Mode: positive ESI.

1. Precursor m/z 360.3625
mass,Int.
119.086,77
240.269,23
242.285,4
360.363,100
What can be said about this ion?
[M]+ of C25H46N; a weak lead is (4-ethylphenyl)methyl-dimethyl-tetradecylazanium, CCCCCCCCCCCCCC[N+](C)(C)Cc1ccc(CC)cc1 or something close to it. (p = 0.62). tR 8.9 min.
Possible structures for C25H46N [M]+ (probability): (4-ethylphenyl)methyl-dimethyl-tetradecylazanium, CCCCCCCCCCCCCC[N+](C)(C)Cc1ccc(CC)cc1, p=62%; none of these, p=38%
Peak assignments: 360.363 precursor; 242.285 C16H36N+; 240.269 C16H34N+; 119.086 C9H11+

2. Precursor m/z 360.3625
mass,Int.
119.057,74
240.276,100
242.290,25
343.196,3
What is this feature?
Ion formula probably C25H46N+. Much of the strong signal is not assigned to this ion. tR 8.9 min.

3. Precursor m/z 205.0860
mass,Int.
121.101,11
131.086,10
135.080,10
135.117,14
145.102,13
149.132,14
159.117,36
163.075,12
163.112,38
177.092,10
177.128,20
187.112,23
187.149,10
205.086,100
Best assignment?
Ion formula probably C12H13O3+. This scan alone may not settle the call. tR 8.9 min.

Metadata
Organism: Homo sapiens
MS platform: LTQ Orbitrap Velos
Study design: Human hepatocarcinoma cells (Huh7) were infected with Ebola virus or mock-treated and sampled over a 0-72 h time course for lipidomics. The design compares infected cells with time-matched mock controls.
Extract: chloroform/methanol lipid phase (MPLEx)
Method: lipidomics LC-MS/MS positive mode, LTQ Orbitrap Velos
Time: 24 h
Material: hepatocarcinoma cell line cells
Treatment: mock infection (no virus)
Dataset: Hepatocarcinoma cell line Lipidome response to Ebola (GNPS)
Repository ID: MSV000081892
